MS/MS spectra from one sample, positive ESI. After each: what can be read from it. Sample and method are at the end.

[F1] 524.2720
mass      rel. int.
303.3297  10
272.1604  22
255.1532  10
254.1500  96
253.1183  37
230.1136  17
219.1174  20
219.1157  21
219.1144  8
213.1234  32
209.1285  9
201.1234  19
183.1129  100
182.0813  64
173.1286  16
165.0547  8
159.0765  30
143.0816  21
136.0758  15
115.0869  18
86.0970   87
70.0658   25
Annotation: Ion formula probably C24H38N5O8+. Estimated probability 0.60. Eluted at 431 s.
Peak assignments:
  70.0658: C4H8N+
  86.0970: C5H12N+
  115.0869: C5H11N2O+
  136.0758: C8H10NO+
  143.0816: C6H11N2O2+
  159.0765: C6H11N2O3+
  165.0547: C9H9O3+
  173.1286: C8H17N2O2+
  182.0813: C9H12NO3+
  183.1129: C9H15N2O2+
  201.1234: C9H17N2O3+
  209.1285: C11H17N2O2+
  213.1234: C10H17N2O3+
  219.1174: C17H15+
  230.1136: C9H16N3O4+
  253.1183: C12H17N2O4+
  254.1500: C12H20N3O3+
  272.1604: C12H22N3O4+

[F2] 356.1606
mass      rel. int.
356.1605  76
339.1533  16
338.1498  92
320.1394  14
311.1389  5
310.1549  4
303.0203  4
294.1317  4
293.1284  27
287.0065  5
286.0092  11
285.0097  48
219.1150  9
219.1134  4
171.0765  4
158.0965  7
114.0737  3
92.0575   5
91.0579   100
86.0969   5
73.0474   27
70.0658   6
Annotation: Ion formula probably C19H22N3O4+. Eluted at 455 s.

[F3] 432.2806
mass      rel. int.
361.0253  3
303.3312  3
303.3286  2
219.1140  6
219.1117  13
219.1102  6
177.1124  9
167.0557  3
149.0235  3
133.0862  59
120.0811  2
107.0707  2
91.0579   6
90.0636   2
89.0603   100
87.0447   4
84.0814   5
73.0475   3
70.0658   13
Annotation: Likely Nonaethylene glycol, OCCOCCOCCOCCOCCOCCOCCOCCOCCO (C18H38O10, [M+NH4]+). Likely class: Organooxygen compounds. Estimated probability 0.82. Eluted at 476 s.
Peak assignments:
  87.0447: C4H7O2+
  89.0603: C4H9O2+
  133.0862: C6H13O3+
  177.1124: C8H17O4+
Ranked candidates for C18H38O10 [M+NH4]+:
  Nonaethylene glycol, OCCOCCOCCOCCOCCOCCOCCOCCOCCO, p=82%
  something else, p=18%

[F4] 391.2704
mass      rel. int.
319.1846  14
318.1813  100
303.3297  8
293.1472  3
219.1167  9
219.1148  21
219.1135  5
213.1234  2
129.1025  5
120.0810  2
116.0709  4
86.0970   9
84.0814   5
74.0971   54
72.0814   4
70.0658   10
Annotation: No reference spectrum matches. No confident formula. Fragments with one fitting formula: 129.1025 C6H13N2O+, 86.0970 C5H12N+. Eluted at 492 s.

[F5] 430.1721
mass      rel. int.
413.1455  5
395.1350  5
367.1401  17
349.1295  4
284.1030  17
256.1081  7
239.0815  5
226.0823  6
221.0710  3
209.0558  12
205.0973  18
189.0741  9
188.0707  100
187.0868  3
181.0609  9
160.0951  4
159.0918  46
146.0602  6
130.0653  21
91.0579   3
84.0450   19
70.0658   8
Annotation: [M+H]+ of C20H23N5O6; a weak lead is NC(=O)CC(NC(=O)C1CCC(=O)N1)C(=O)NC(Cc1c[nH]c2ccccc12)C(=O)O or something close to it. Estimated probability 0.52. Eluted at 567 s.
Peak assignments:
  70.0658: C4H8N+
  84.0450: C4H6NO+
  130.0653: C9H8N+
  146.0602: C9H8NO+
  159.0918: C10H11N2+
  181.0609: C8H9N2O3+
  188.0707: C11H10NO2+
  205.0973: C11H13N2O2+
  209.0558: C9H9N2O4+
  226.0823: C9H12N3O4+
  239.0815: C14H11N2O2+
  256.1081: C14H14N3O2+
  284.1030: C15H14N3O3+
  367.1401: C19H19N4O4+ (CH5NO2 lost)
  395.1350: C20H19N4O5+ (H2O + NH3 lost)
  413.1455: C20H21N4O6+ (NH3 lost)
Ranked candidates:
  NC(=O)CC(NC(=O)C1CCC(=O)N1)C(=O)NC(Cc1c[nH]c2ccccc12)C(=O)O as [M+H]+, p=32%
  NC(=O)CC(NC(=O)C(N)CCC(=O)O)C(=O)NC(Cc1c[nH]c2ccccc12)C(=O)O as [M+H-H2O]+, p=11%
  NC(=O)CC(NC(=O)C1NCCC1=O)C(=O)NC(Cc1c[nH]c2ccccc12)C(=O)O as [M+H]+, p=4%
  something else, p=53%

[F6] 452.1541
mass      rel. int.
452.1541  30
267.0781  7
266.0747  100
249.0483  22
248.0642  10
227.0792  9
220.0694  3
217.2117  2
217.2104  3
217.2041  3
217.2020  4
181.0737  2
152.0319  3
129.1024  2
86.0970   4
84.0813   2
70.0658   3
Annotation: [M+Na]+ of C20H23N5O6; a weak lead is NC(=O)CC(NC(=O)C1CCC(=O)N1)C(=O)NC(Cc1c[nH]c2ccccc12)C(=O)O or something close to it. Likely class: Carboxylic acids and derivatives. Estimated probability 0.63. Eluted at 569 s.
Peak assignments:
  227.0792: C11H12N2NaO2+
  248.0642: C9H11N3NaO4+
  249.0483: C9H10N2NaO5+
  266.0747: C9H13N3NaO5+
  452.1541: C20H23N5NaO6+ precursor
Ranked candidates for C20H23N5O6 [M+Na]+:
  NC(=O)CC(NC(=O)C1CCC(=O)N1)C(=O)NC(Cc1c[nH]c2ccccc12)C(=O)O, p=63%
  something else, p=37%

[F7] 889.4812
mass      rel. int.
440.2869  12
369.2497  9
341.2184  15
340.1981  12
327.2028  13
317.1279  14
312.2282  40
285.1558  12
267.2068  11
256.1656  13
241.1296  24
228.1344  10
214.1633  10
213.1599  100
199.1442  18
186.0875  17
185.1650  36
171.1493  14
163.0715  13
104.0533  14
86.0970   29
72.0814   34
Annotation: Likely formula C38H68N10O12S ([M+H]+, ion C38H69N10O12S+). Estimated probability 0.82. Eluted at 656 s.
Peak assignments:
  72.0814: C4H10N+
  86.0970: C5H12N+
  104.0533: C4H10NS+
  163.0715: C5H11N2O4+
  171.1493: C9H19N2O+
  185.1650: C10H21N2O+
  186.0875: C7H12N3O3+
  199.1442: C10H19N2O2+
  213.1599: C11H21N2O2+
  285.1558: C12H21N4O4+
  312.2282: C16H30N3O3+

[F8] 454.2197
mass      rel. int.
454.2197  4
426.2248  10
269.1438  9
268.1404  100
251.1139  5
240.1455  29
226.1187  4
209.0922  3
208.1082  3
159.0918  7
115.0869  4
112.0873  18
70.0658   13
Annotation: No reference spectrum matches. Ranked ion formulas (unconfirmed): C22H28N7O4+ (82% of fragment height). Fragments with one fitting formula: 159.0918 C10H11N2+, 112.0873 C5H10N3+. Eluted at 669 s.

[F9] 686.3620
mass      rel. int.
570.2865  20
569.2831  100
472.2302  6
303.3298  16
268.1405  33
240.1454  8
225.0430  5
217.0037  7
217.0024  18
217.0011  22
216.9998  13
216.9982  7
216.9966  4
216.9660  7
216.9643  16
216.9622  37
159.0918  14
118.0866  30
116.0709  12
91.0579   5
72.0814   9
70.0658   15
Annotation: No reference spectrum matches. No confident formula. Fragments with one fitting formula: 159.0918 C10H11N2+, 118.0866 C5H12NO2+, 116.0709 C5H10NO2+. Eluted at 680 s.

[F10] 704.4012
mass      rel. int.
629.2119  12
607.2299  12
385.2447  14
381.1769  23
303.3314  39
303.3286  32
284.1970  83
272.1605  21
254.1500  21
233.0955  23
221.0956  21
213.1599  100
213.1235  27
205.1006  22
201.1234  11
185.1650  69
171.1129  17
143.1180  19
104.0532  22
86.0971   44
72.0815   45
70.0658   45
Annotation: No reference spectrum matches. No confident formula. Fragments with one fitting formula: 171.1129 C8H15N2O2+, 143.1180 C7H15N2O+. Eluted at 690 s.

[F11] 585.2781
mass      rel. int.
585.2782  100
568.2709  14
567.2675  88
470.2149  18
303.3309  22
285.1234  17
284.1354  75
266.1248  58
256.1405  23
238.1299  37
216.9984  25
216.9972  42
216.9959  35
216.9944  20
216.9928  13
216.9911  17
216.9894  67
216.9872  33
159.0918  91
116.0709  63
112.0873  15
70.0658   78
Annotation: Ion formula probably C27H37N8O7+. Estimated probability 0.58. Eluted at 697 s.
Peak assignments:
  70.0658: C4H8N+
  112.0873: C5H10N3+
  116.0709: C5H10NO2+
  159.0918: C10H11N2+
  216.9972: C5H3N3O7+•
  238.1299: C10H16N5O2+
  256.1405: C10H18N5O3+
  266.1248: C11H16N5O3+
  284.1354: C11H18N5O4+
  285.1234: C16H17N2O3+
  470.2149: C22H28N7O5+
  567.2675: C27H35N8O6+ (H2O lost)
  585.2782: C27H37N8O7+ precursor

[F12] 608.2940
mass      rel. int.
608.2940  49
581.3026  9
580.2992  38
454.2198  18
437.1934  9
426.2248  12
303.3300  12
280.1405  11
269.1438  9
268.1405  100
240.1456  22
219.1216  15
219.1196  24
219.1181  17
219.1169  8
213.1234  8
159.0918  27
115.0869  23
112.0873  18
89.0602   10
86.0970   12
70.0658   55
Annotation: Likely formula C29H37N9O6 ([M+H]+, ion C29H38N9O6+). Estimated probability 0.85. Eluted at 697 s.
Peak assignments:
  70.0658: C4H8N+
  86.0970: C5H12N+
  112.0873: C5H10N3+
  115.0869: C5H11N2O+
  159.0918: C10H11N2+
  213.1234: C10H17N2O3+
  219.1169: C17H15+
  219.1181: C17H15+
  219.1196: C6H15N6O3+
  240.1456: C10H18N5O2+
  268.1405: C11H18N5O3+
  280.1405: C12H18N5O3+
  426.2248: C21H28N7O3+
  437.1934: C22H25N6O4+
  454.2198: C22H28N7O4+
  580.2992: C28H38N9O5+ (CO lost)
  608.2940: C29H38N9O6+ precursor
Ranked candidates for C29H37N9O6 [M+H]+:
  N=C(N)NCCCC(NC(=O)C1CCC(=O)N1)C(=O)NC(Cc1c[nH]c2ccccc12)C(=O)N1CCCC1C(=O)N=CC=O (in silico), p=10%
  something else, p=90%

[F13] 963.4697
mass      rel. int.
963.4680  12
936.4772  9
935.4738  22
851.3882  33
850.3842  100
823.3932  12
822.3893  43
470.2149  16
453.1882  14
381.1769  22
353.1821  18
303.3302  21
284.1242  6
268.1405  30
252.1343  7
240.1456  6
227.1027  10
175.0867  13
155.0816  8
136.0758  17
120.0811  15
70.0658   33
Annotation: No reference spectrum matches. No confident formula. Fragments with one fitting formula: 155.0816 C7H11N2O2+, 136.0758 C8H10NO+, 120.0811 C8H10N+. Eluted at 715 s.

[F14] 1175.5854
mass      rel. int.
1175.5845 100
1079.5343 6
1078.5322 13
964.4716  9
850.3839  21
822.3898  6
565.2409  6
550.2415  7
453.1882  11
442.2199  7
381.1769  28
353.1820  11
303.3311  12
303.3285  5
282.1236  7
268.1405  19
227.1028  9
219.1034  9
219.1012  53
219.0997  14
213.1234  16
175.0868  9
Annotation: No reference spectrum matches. No confident formula. Eluted at 762 s.

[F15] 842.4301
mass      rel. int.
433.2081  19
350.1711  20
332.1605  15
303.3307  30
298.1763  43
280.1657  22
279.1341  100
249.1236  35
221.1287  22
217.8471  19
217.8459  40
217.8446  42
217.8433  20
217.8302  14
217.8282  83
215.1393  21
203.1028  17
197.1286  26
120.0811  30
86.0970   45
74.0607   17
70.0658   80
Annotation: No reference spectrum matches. No confident formula. Fragments with one fitting formula: 120.0811 C8H10N+, 86.0970 C5H12N+. Eluted at 768 s.

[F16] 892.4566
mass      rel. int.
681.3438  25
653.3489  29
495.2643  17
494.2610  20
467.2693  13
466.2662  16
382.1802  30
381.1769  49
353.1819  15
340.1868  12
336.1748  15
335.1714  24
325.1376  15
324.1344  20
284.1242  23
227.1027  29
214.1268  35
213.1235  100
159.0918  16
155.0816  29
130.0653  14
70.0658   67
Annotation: Likely formula C44H61N9O11 ([M+H]+, ion C44H62N9O11+). Estimated probability 0.78. Eluted at 817 s.
Peak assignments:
  70.0658: C4H8N+
  130.0653: C9H8N+
  155.0816: C7H11N2O2+
  159.0918: C10H11N2+
  213.1235: C10H17N2O3+
  227.1027: C10H15N2O4+
  284.1242: C12H18N3O5+
  324.1344: C18H18N3O3+
  325.1376: C11H17N8O4+
  340.1868: C16H26N3O5+
  467.2693: C31H35N2O2+
  495.2643: C32H35N2O3+

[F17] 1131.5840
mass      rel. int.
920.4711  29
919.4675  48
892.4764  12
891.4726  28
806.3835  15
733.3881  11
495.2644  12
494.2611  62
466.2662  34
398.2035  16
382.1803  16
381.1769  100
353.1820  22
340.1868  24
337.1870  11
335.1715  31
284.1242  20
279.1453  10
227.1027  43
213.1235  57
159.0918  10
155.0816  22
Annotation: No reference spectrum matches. No confident formula. Fragments with one fitting formula: 159.0918 C10H11N2+, 155.0816 C7H11N2O2+. Eluted at 849 s.

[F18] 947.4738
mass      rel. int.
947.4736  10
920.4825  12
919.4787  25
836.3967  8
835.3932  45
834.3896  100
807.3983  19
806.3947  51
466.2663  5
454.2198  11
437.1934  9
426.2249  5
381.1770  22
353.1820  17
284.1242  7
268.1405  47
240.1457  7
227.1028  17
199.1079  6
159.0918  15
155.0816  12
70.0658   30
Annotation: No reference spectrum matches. No confident formula. Mass differences fit CO to 919.4787. Fragments with one fitting formula: 159.0918 C10H11N2+, 155.0816 C7H11N2O2+. Eluted at 852 s.

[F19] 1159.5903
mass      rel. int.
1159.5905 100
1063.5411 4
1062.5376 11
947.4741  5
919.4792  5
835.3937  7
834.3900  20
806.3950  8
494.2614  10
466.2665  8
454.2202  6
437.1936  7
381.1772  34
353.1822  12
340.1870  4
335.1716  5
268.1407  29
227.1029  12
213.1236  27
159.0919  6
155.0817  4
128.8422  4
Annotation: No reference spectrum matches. No confident formula. Fragments with one fitting formula: 159.0919 C10H11N2+, 155.0817 C7H11N2O2+. Eluted at 858 s.

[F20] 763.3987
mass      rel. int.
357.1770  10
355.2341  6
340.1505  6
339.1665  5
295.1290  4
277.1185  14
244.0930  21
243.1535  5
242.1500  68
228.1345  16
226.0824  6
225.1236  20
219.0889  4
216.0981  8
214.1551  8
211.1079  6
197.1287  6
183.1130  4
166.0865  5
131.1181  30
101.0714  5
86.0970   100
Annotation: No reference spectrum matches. No confident formula. Fragments with one fitting formula: 131.1181 C6H15N2O+, 101.0714 C4H9N2O+, 86.0970 C5H12N+. Eluted at 872 s.

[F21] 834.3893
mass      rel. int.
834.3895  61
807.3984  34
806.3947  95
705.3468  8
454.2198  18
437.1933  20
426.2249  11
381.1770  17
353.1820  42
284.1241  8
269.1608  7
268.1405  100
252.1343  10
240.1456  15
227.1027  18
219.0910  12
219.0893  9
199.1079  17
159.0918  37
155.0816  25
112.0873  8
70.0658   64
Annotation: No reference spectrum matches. No confident formula. Mass differences fit CO to 806.3947. Fragments with one fitting formula: 159.0918 C10H11N2+, 155.0816 C7H11N2O2+, 112.0873 C5H10N3+. Eluted at 875 s.

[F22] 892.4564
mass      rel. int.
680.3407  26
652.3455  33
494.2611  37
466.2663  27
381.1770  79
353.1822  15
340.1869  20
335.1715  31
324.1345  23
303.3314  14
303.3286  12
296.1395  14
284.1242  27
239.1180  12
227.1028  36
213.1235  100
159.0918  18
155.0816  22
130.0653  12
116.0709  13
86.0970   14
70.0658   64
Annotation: Likely formula C44H61N9O11 ([M+H]+, ion C44H62N9O11+). Estimated probability 0.81. Eluted at 876 s.
Peak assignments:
  70.0658: C4H8N+
  86.0970: C5H12N+
  116.0709: C5H10NO2+
  130.0653: C9H8N+
  155.0816: C7H11N2O2+
  159.0918: C10H11N2+
  213.1235: C10H17N2O3+
  227.1028: C10H15N2O4+
  239.1180: C15H15N2O+
  284.1242: C12H18N3O5+
  296.1395: C17H18N3O2+
  324.1345: C18H18N3O3+
  340.1869: C16H26N3O5+
  680.3407: C34H46N7O8+

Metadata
Source: Vipera
Instrument: Q Exactive HF
Preparation in this study: Venom samples analysed native or reduced with TCEP; top-down LC-MS/MS on Q Exactive HF.
Run details: treatment: native (not reduced); material: venom
Dataset: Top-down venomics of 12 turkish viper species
